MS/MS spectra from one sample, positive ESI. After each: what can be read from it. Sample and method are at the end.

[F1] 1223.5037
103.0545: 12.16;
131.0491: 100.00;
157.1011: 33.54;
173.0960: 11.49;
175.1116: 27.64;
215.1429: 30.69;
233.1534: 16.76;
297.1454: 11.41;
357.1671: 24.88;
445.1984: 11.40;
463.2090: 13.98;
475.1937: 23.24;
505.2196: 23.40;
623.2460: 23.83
Small ions: 157.1011 C12H13+, 103.0545 C8H7+. Retention 6.1 min.

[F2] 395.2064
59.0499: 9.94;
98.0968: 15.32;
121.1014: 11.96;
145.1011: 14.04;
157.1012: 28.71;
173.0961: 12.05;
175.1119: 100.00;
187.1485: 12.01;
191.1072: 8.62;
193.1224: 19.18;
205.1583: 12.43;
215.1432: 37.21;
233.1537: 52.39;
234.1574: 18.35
Small ions: 157.1012 C12H13+, 98.0968 C6H12N+, 59.0499 C3H7O+. Retention 6.1 min.

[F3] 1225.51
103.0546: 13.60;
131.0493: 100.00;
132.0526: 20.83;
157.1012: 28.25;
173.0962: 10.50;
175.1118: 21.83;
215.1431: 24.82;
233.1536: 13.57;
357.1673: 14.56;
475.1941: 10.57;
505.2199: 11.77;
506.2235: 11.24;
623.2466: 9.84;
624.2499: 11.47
Small ions: 157.1012 C12H13+, 103.0546 C8H7+. Retention 6.1 min.

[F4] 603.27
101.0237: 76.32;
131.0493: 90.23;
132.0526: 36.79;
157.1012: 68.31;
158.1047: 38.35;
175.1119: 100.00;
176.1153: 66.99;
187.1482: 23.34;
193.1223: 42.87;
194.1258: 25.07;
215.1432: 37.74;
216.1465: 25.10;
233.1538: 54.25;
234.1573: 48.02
Tentative composition C32H41O11+. The selected precursor is its M+2 isotope peak. (p = 0.82). Retention 6.1 min.

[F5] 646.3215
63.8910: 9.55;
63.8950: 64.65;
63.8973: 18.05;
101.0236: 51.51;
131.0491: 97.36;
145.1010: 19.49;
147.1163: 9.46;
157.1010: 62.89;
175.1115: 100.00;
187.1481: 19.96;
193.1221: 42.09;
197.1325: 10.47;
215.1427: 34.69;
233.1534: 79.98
Small ions: 157.1010 C12H13+, 101.0236 C4H5O3+. Retention 6.1 min.

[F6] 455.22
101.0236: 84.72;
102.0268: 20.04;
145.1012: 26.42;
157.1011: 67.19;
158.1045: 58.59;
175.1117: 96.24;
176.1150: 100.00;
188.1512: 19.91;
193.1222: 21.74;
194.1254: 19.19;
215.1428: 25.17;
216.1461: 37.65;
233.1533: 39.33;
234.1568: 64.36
Small ions: 157.1011 C12H13+, 101.0236 C4H5O3+. Retention 6.1 min.

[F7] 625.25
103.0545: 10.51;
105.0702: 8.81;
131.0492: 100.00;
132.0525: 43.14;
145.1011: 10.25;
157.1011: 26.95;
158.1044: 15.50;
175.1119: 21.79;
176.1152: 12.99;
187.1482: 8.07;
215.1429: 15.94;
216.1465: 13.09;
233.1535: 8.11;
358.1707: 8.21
Tentative composition C32H40NaO11+. The selected precursor is its M+2 isotope peak. (p = 0.56). Retention 6.1 min.

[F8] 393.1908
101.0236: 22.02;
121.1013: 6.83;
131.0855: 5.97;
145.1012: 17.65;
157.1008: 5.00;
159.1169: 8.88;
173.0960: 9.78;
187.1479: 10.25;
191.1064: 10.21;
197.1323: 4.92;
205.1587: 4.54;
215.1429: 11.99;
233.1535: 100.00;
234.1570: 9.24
Small ions: 131.0855 C10H11+, 101.0236 C4H5O3+. Retention 6.1 min.

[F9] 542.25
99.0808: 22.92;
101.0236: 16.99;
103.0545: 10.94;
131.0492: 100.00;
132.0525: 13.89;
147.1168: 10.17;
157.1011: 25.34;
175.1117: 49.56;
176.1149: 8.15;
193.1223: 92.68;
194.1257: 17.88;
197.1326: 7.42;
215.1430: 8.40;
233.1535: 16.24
Tentative composition C30H37O9+. The selected precursor is its M+1 isotope peak. (p = 0.62). Retention 6.1 min.

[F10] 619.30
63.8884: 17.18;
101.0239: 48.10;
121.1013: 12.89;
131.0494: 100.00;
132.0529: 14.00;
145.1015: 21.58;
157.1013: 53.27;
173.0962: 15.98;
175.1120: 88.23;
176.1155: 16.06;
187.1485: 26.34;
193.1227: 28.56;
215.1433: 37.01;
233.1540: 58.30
Small ions: 157.1013 C12H13+, 101.0239 C4H5O3+. Retention 6.1 min.

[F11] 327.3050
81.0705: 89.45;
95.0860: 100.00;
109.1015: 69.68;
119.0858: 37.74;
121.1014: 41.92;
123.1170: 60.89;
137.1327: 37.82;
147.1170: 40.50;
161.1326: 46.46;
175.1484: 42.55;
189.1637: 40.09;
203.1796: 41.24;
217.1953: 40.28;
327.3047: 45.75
Small ions: 161.1326 C12H17+, 137.1327 C10H17+, 123.1170 C9H15+, 119.0858 C9H11+, 109.1015 C8H13+, 95.0860 C7H11+, 81.0705 C6H9+. Retention 6.1 min.

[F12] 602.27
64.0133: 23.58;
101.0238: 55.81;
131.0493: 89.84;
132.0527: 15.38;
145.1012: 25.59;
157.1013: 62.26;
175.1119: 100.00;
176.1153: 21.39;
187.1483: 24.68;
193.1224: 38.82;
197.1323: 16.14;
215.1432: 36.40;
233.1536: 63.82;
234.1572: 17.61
Tentative composition C32H41O11+. The selected precursor is its M+1 isotope peak. (p = 0.80). Retention 6.1 min.

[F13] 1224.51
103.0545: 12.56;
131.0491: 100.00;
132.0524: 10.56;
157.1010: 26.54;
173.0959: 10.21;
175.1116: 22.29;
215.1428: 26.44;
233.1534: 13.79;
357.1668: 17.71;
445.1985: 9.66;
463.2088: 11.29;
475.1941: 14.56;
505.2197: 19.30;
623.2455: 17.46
Small ions: 157.1010 C12H13+, 103.0545 C8H7+. Retention 6.1 min.

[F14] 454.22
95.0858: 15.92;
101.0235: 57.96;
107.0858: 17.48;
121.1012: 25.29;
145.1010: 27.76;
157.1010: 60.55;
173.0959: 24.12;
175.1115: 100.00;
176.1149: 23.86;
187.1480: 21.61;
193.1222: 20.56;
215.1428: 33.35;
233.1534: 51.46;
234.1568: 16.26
Small ions: 157.1010 C12H13+, 107.0858 C8H11+, 101.0235 C4H5O3+, 95.0858 C7H11+. Retention 6.1 min.

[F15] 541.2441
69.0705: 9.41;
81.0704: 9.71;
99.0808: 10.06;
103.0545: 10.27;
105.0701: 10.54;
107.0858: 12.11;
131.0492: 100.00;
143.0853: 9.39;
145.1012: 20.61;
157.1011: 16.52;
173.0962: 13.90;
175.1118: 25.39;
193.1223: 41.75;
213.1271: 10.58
Small ions: 157.1011 C12H13+, 143.0853 C11H11+, 107.0858 C8H11+, 105.0701 C8H9+, 103.0545 C8H7+, 81.0704 C6H9+, 69.0705 C5H9+. Retention 6.2 min.

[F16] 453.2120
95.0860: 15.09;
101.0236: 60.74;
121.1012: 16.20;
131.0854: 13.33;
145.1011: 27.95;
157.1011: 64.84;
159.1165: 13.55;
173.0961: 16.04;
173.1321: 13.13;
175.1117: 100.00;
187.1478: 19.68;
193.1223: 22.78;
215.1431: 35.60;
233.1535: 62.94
Small ions: 157.1011 C12H13+, 131.0854 C10H11+, 101.0236 C4H5O3+, 95.0860 C7H11+. Retention 6.2 min.

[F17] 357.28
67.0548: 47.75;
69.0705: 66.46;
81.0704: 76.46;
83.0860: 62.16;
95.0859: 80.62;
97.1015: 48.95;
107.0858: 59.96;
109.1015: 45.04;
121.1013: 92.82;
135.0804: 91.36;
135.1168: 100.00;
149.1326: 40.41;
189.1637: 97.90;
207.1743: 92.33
Small ions: 149.1326 C11H17+, 109.1015 C8H13+, 107.0858 C8H11+, 97.1015 C7H13+, 95.0859 C7H11+, 83.0860 C6H11+, 81.0704 C6H9+, 69.0705 C5H9+, 67.0548 C5H7+. Retention 6.2 min.

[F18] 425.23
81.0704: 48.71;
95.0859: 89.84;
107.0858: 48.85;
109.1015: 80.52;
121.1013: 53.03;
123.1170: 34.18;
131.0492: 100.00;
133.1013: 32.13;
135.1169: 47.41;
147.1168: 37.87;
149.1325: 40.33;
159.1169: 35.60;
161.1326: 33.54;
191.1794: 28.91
Small ions: 161.1326 C12H17+, 149.1325 C11H17+, 123.1170 C9H15+, 109.1015 C8H13+, 107.0858 C8H11+, 95.0859 C7H11+, 81.0704 C6H9+. Retention 6.2 min.

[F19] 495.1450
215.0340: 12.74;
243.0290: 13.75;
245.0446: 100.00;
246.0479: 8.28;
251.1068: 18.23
Unassigned. Retention 6.2 min.

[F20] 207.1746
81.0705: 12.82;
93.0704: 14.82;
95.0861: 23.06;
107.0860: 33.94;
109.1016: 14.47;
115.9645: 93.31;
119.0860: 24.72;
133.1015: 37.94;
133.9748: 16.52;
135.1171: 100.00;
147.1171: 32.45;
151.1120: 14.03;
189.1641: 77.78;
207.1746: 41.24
Small ions: 119.0860 C9H11+, 109.1016 C8H13+, 107.0860 C8H11+, 95.0861 C7H11+, 93.0704 C7H9+, 81.0705 C6H9+. Retention 6.3 min.

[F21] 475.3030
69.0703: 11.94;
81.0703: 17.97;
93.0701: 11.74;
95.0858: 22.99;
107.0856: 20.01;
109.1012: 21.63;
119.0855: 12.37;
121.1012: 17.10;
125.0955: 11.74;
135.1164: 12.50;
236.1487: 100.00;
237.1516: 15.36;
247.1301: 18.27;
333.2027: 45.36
Small ions: 119.0855 C9H11+, 109.1012 C8H13+, 107.0856 C8H11+, 95.0858 C7H11+, 93.0701 C7H9+, 81.0703 C6H9+, 69.0703 C5H9+. Retention 6.5 min.

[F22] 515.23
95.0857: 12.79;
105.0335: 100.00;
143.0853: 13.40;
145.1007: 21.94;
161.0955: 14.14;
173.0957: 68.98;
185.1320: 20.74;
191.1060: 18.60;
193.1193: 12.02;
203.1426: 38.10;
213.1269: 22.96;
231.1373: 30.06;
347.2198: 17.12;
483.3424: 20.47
Small ions: 143.0853 C11H11+, 95.0857 C7H11+. Retention 6.5 min.

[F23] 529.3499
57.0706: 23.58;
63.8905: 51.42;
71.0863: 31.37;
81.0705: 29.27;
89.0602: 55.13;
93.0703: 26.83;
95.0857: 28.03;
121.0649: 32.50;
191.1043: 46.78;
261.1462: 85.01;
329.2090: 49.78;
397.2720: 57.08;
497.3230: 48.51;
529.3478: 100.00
Small ions: 95.0857 C7H11+, 93.0703 C7H9+, 89.0602 C4H9O2+, 81.0705 C6H9+, 71.0863 C5H11+, 57.0706 C4H9+. Possible markers: 89.0602 (polyethylene glycol unit). Retention 6.5 min.

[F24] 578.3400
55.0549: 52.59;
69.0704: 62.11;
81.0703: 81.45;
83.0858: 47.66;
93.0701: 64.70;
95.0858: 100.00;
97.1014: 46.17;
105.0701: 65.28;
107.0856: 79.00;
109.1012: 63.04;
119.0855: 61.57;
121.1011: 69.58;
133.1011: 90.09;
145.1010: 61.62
Small ions: 119.0855 C9H11+, 109.1012 C8H13+, 107.0856 C8H11+, 105.0701 C8H9+, 97.1014 C7H13+, 95.0858 C7H11+, 93.0701 C7H9+, 83.0858 C6H11+, 81.0703 C6H9+, 69.0704 C5H9+, 55.0549 C4H7+. Retention 6.5 min.

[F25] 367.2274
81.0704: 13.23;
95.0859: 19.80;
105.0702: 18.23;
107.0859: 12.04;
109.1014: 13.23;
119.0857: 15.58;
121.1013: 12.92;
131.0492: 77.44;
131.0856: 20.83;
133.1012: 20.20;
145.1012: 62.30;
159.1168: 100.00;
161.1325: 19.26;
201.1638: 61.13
Small ions: 161.1325 C12H17+, 131.0856 C10H11+, 119.0857 C9H11+, 109.1014 C8H13+, 107.0859 C8H11+, 105.0702 C8H9+, 95.0859 C7H11+, 81.0704 C6H9+. Retention 6.5 min.

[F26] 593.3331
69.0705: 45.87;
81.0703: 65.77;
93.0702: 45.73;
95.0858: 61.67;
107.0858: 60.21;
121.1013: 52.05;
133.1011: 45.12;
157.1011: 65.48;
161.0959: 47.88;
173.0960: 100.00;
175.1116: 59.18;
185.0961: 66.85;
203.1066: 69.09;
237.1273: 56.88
Small ions: 157.1011 C12H13+, 107.0858 C8H11+, 95.0858 C7H11+, 93.0702 C7H9+, 81.0703 C6H9+, 69.0705 C5H9+. Retention 6.6 min.

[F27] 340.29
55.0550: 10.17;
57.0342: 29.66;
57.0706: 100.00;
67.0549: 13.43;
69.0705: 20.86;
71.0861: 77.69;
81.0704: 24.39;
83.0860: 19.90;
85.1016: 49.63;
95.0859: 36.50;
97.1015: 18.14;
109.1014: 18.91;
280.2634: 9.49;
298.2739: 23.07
Small ions: 109.1014 C8H13+, 97.1015 C7H13+, 95.0859 C7H11+, 85.1016 C6H13+, 83.0860 C6H11+, 81.0704 C6H9+, 71.0861 C5H11+, 69.0705 C5H9+, 67.0549 C5H7+, 57.0706 C4H9+, 57.0342 C3H5O+, 55.0550 C4H7+. Retention 6.8 min.

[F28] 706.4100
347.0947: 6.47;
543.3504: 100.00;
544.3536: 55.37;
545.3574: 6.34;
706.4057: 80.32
Tentative composition C33H62NaO14+. The selected precursor is its M+1 isotope peak. (p = 0.67). Retention 6.8 min.

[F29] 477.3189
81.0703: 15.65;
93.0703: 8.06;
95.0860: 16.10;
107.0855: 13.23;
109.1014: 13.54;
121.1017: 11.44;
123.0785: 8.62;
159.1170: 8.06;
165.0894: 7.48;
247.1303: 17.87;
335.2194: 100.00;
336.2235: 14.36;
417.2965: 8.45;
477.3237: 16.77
Small ions: 109.1014 C8H13+, 107.0855 C8H11+, 95.0860 C7H11+, 93.0703 C7H9+, 81.0703 C6H9+. Retention 6.8 min.

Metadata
Organism or sample type: Euphorbiaceae
Mass spectrometer: Q-Exactive Plus
Preparation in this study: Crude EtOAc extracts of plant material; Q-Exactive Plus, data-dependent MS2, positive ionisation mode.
Extract: ethyl acetate
Material: plant crude extract
Setting: New Caledonia
Method: Q-Exactive Plus, ddMS2, positive mode
Title: New Caledonian Euphorbiaceae part1
Tags: euphorbiaceae, new-caledonia
Repository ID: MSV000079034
